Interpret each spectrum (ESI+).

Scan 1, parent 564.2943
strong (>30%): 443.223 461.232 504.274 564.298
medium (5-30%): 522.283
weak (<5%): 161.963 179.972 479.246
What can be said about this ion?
Mass differences fit C2H4O2 to 504.274. Formula candidates: C28H47NNaO7S+, score 0.15. RT 2.9 min.

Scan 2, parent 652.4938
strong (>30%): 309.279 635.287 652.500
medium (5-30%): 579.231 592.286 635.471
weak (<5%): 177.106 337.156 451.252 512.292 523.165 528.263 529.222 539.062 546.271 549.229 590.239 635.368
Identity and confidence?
The ion is C34H70NO10+. A better scan would help confirm this. RT 3.0 min.

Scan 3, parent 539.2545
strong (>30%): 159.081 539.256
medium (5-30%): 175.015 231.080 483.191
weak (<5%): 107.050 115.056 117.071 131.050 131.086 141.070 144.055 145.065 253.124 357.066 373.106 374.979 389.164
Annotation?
Small ions: 144.055 C8H6N3+, 131.086 C10H11+. RT 3.0 min.

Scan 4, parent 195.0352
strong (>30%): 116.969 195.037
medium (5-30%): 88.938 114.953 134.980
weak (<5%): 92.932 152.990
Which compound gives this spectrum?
Likely inorganic or metal-containing ion. RT 3.1 min.

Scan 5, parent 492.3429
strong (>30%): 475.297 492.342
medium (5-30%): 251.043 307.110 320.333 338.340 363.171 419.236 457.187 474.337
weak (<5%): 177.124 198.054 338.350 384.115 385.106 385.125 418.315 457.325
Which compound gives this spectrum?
The ion is C25H51NO6P+. RT 3.1 min.

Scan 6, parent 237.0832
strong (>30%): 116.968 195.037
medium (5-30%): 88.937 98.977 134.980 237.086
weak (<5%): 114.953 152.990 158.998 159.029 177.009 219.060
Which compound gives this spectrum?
Probably not a sample metabolite as such: calcium adduct ion, CaC8H21O3S+. RT 3.1 min.

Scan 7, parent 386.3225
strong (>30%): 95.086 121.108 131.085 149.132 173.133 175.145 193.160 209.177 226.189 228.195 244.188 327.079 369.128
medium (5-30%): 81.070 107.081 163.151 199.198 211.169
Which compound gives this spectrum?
Small ions: 173.133 C13H17+, 107.081 C3H11N2O2+, 95.086 C7H11+, 81.070 C6H9+. Formula candidates: C22H44NO4+, score 0.24. RT 3.1 min.

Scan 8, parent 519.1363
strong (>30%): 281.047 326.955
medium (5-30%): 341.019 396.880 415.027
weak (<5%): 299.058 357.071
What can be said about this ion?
Likely siloxane background ion. A better scan would help confirm this. RT 3.1 min.

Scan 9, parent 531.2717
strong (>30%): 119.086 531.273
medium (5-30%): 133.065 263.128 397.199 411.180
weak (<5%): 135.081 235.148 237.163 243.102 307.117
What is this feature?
Small ions: 119.086 C9H11+. Formula candidates: C25H43N2O8S+, score 0.09. RT 3.1 min.

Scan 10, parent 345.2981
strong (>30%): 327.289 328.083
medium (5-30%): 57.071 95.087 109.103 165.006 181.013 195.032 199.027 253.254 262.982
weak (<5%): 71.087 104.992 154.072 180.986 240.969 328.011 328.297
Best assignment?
Tentatively the lipid MG 17:0 (C20H40O4, [M+H]+). A better scan would help confirm this. RT 3.2 min.
Peaks: 327.289 C20H39O3+; 253.254 C17H33O+; 57.071 C4H9+

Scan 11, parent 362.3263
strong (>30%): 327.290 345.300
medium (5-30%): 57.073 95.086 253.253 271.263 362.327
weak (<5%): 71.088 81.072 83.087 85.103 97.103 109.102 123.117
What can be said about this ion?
Likely the lipid MG 17:0 (C20H40O4, [M+NH4]+). RT 3.2 min.
Peaks: 362.327 precursor; 345.300 C20H41O4+; 327.290 C20H39O3+; 271.263 C17H35O2+; 253.253 C17H33O+; 95.086 C7H11+

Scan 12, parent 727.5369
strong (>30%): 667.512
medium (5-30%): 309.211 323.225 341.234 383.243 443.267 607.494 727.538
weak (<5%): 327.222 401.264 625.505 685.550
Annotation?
Formula candidates: C40H76N2O7P+, score 0.23. RT 3.3 min.

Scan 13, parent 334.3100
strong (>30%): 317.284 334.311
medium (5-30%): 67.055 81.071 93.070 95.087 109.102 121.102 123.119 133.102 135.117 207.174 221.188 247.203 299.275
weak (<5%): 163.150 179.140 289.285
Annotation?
The ion is C22H40NO+. A better scan would help confirm this. RT 3.3 min.
Peaks: 334.311 precursor; 317.284 C22H37O+; 299.275 C22H35+; 207.174 C14H23O+; 163.150 C12H19+; 135.117 C10H15+; 133.102 C10H13+; 121.102 C9H13+; 109.102 C8H13+; 95.087 C7H11+; 93.070 C7H9+; 67.055 C5H7+

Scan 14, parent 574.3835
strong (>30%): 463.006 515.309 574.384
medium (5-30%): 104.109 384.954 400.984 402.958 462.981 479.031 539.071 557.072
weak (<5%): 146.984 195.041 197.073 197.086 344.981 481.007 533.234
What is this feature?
Likely formula C28H58NO7P ([M+Na]+, ion C28H58NNaO7P+). RT 3.3 min.

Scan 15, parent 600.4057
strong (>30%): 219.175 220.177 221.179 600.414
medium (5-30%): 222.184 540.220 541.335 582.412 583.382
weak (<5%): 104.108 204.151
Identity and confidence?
Mass differences fit NH3 to 583.382, C3H9N to 541.335. RT 3.3 min.

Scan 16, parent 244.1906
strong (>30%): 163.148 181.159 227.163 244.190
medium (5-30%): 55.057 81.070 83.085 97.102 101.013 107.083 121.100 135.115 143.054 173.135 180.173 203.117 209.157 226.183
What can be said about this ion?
The ion is C13H26NO3+. A better scan would help confirm this. RT 3.4 min.

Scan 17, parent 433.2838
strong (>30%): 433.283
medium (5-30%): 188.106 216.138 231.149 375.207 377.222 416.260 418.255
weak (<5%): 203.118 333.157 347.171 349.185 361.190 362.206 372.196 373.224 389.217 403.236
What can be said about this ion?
[M+H]+ of C28H36N2O2; best candidate, uncertain: CCOc1ccc2c(c1)C(C)=CC(C)(C)N2c1cc(OCC)cc2c1NC(C)(C)C=C2C. RT 3.4 min.
Peaks: 433.283 precursor; 416.260 C28H34NO2+; 377.222 C24H29N2O2+; 375.207 C24H27N2O2+; 361.190 C23H25N2O2+; 231.149 C14H19N2O+; 216.138 C14H18NO+; 203.118 C12H15N2O+
Ranked candidates for C28H36N2O2 [M+H]+: CCOc1ccc2c(c1)C(C)=CC(C)(C)N2c1cc(OCC)cc2c1NC(C)(C)C=C2C (0.70); not listed (0.30)

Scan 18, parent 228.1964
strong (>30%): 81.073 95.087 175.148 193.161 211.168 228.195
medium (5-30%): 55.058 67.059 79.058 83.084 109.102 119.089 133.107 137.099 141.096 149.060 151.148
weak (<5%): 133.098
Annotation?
Mass differences fit H2O + NH3 to 193.161. Small ions: 151.148 C11H19+, 109.102 C8H13+, 95.087 C7H11+. RT 3.4 min.

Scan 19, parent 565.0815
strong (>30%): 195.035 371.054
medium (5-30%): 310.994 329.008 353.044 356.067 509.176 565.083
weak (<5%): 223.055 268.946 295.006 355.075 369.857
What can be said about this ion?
Formula candidates: C16H27N2O16P2+, score 0.16. RT 3.5 min.

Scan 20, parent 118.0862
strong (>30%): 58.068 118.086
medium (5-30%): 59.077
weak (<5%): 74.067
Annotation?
The ion is C5H12NO2+. RT 3.5 min.

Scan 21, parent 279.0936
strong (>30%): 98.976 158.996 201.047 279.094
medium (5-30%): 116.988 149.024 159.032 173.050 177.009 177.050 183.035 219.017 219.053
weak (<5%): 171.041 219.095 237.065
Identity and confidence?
The ion is C18H16OP+. Much of the strong signal is not assigned to this ion. RT 3.5 min.

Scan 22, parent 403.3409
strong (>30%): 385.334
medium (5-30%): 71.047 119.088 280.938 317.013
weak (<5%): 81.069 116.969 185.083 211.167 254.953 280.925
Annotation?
Mass differences fit H2O to 385.334. Formula candidates: C23H47O5+, score 0.78; C24H43N4O+, score 0.20. The first would be C23H46O5 as [M+H]+. RT 3.5 min.

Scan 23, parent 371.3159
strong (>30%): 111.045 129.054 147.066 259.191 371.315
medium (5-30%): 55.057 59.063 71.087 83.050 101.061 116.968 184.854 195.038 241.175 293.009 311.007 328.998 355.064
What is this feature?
[M+H]+ of C22H42O4; best candidate, uncertain: Di(2-ethylhexyl) adipate, CCCCC(CC)COC(=O)CCCCC(=O)OCC(CC)CCCC. Likely class: Fatty Acyls. A better scan would help confirm this. RT 3.5 min.
Peaks: 371.315 precursor; 259.191 C14H27O4+; 147.066 C6H11O4+; 129.054 C6H9O3+; 111.045 C6H7O2+; 101.061 C5H9O2+; 83.050 C5H7O+; 71.087 C5H11+
Ranked candidates for C22H42O4 [M+H]+: Di(2-ethylhexyl) adipate, CCCCC(CC)COC(=O)CCCCC(=O)OCC(CC)CCCC (0.65); Dioctyl adipate, CCCCCCCCOC(=O)CCCCC(=O)OCCCCCCCC (0.04); not listed (0.31)

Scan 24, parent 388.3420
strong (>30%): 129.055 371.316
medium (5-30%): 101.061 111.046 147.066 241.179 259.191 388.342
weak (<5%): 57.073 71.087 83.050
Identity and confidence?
Likely Di(2-ethylhexyl) adipate, CCCCC(CC)COC(=O)CCCCC(=O)OCC(CC)CCCC (C22H42O4, [M+NH4]+). Likely class: Fatty Acyls. RT 3.5 min.
Peaks: 388.342 precursor; 371.316 C22H43O4+; 259.191 C14H27O4+ (*OC(=O)CCCCC(=O)OCC(CC)CCCC); 147.066 C6H11O4+; 129.055 C6H9O3+; 111.046 C6H7O2+; 101.061 C5H9O2+
Ranked candidates for C22H42O4 [M+NH4]+: Di(2-ethylhexyl) adipate, CCCCC(CC)COC(=O)CCCCC(=O)OCC(CC)CCCC (0.74); Dioctyl adipate, CCCCCCCCOC(=O)CCCCC(=O)OCCCCCCCC (0.07); not listed (0.19)

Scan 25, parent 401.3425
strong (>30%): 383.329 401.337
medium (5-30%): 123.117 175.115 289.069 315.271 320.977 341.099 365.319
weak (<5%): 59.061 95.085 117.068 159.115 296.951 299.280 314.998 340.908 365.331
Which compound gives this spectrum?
Small ions: 123.117 C9H15+, 95.085 C7H11+, 59.061 C2H7N2+. RT 3.5 min.

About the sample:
Method: positive ion mode
Run type: pooled QC
Project: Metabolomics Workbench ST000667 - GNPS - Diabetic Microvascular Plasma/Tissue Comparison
